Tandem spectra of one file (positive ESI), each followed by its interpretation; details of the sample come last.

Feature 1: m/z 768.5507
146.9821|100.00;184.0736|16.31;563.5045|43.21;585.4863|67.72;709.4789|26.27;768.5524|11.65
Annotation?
Ion C41H80NNaO8P+, likely [M+Na]+ of C41H80NO8P; structure open. Likely class: Glycerophospholipids. Confidence 0.74. Observed at 1176 s.
Peak formulas, by exact mass: 768.5524 precursor | 709.4789 C38H71NaO8P+ (loss of C3H9N) | 585.4863 C36H66NaO4+ | 563.5045 C36H67O4+ | 146.9821 C2H5NaO4P+

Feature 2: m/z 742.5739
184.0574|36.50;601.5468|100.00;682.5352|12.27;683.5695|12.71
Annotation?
Best ion formula, uncertain: C42H81NO7P+. Confidence 0.60. Observed at 1193 s.

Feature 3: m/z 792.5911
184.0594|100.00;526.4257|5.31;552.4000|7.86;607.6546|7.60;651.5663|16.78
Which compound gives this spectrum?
Best ion formula, uncertain: C46H83NO7P+. This scan alone may not settle the call. Observed at 1193 s.

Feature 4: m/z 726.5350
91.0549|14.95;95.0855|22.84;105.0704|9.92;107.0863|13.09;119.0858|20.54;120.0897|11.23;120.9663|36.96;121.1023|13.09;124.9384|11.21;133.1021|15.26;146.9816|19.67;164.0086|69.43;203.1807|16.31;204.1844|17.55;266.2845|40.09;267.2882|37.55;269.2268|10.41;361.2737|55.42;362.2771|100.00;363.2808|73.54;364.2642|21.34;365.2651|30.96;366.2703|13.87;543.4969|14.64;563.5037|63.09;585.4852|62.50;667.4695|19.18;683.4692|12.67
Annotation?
Best ion formula, uncertain: C41H75NO7P+. The selected precursor is its M+2 isotope peak. Observed at 1217 s.

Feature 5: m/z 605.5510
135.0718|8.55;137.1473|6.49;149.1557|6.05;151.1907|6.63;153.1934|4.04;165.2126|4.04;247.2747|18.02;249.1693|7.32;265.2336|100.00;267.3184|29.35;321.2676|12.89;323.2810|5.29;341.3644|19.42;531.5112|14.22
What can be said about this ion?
Best ion formula, uncertain: C39H73O4+. This scan alone may not settle the call. Much of the strong signal is not assigned to this ion. Observed at 1158 s.

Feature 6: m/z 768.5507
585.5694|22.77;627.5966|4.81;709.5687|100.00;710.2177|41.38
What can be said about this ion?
Best ion formula, uncertain: C41H80NNaO8P+. This scan alone may not settle the call. Observed at 1176 s.

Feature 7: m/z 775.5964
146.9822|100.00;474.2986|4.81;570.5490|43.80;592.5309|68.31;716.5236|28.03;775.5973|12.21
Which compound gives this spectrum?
Best ion formula, uncertain: C42H84N2O8P+. Likely class: Glycerophospholipids. This scan alone may not settle the call. Confidence 0.83. Observed at 1172 s.
Peak formulas, by exact mass: 775.5973 precursor | 716.5236 C39H75NO8P+ (loss of C3H9N) | 592.5309 C37H70NO4+ | 570.5490 C38H70N2O+• | 474.2986 C24H45NO6P+

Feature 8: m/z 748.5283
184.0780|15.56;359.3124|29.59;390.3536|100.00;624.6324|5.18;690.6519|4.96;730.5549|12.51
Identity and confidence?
The ion is C43H75NO7P+. This scan alone may not settle the call. Much of the strong signal is not assigned to this ion. Observed at 1151 s.

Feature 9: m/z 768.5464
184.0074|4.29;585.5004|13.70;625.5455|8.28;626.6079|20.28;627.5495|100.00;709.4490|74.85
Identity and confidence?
The ion is C43H77NO8P+. The selected precursor is its M+2 isotope peak. Observed at 1168 s.

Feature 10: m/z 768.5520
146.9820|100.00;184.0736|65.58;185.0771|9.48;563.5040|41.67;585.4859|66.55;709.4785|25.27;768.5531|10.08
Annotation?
Ion C41H80NNaO8P+, likely [M+Na]+ of C41H80NO8P; structure open. Likely class: Glycerophospholipids. Confidence 0.74. Observed at 1184 s.
Peak formulas, by exact mass: 768.5531 precursor | 709.4785 C38H71NaO8P+ (loss of C3H9N) | 585.4859 C36H66NaO4+ | 563.5040 C36H67O4+ | 146.9820 C2H5NaO4P+

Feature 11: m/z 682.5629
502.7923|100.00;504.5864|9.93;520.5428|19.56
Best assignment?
The ion is C40H76NO7+. This scan alone may not settle the call. Much of the strong signal is not assigned to this ion. Observed at 1150 s.

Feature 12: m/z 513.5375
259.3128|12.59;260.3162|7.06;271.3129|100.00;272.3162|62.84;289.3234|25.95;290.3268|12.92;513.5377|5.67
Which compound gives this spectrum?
Reads as inorganic or metal-containing ion. This scan alone may not settle the call. Confidence 0.78. Observed at 1196 s.

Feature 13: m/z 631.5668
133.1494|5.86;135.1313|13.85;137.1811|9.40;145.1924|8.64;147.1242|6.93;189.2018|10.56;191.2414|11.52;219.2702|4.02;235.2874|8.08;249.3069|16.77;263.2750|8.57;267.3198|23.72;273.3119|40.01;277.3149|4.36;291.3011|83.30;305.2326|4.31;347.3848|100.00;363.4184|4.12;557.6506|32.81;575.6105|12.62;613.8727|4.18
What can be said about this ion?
The ion is C41H75O4+. This scan alone may not settle the call. Much of the strong signal is not assigned to this ion. Observed at 1158 s.

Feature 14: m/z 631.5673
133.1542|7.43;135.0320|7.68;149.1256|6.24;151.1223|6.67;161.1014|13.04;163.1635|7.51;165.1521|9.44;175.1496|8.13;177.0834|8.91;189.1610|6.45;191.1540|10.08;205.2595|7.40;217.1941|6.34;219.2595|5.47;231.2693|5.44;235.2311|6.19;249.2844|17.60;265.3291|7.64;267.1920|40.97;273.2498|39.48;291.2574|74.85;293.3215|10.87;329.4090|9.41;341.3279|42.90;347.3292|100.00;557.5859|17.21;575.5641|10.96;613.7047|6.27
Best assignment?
Best ion formula, uncertain: C41H75O4+. Much of the strong signal is not assigned to this ion. Observed at 1167 s.

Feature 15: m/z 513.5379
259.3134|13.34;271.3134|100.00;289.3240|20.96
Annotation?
Reads as inorganic or metal-containing ion. This scan alone may not settle the call. Confidence 0.78. Observed at 1187 s.

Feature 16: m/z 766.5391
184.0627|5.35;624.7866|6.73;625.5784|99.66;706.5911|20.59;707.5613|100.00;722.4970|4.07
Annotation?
Best ion formula, uncertain: C43H77NO8P+. This scan alone may not settle the call. Much of the strong signal is not assigned to this ion. Observed at 1207 s.

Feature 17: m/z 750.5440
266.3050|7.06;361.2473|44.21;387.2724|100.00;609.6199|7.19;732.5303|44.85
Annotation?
Best ion formula, uncertain: C43H77NO7P+. This scan alone may not settle the call. Observed at 1220 s.

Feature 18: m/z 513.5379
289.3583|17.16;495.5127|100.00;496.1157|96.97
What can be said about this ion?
Reads as inorganic or metal-containing ion. This scan alone may not settle the call. Confidence 0.78. Observed at 1188 s.

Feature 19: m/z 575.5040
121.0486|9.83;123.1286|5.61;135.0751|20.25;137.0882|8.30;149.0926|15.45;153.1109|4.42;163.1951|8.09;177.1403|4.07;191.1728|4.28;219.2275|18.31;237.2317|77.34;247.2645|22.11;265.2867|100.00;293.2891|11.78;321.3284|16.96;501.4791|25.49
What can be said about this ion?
Best ion formula, uncertain: C37H67O4+. This scan alone may not settle the call. Much of the strong signal is not assigned to this ion. Observed at 1158 s.

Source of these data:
Organism: Homo sapiens
Acquired on: LTQ Orbitrap Velos
Sample: treatment: viral protein orf7b plasmid; strain: HEK293T; time: 48 h; material: cells
Data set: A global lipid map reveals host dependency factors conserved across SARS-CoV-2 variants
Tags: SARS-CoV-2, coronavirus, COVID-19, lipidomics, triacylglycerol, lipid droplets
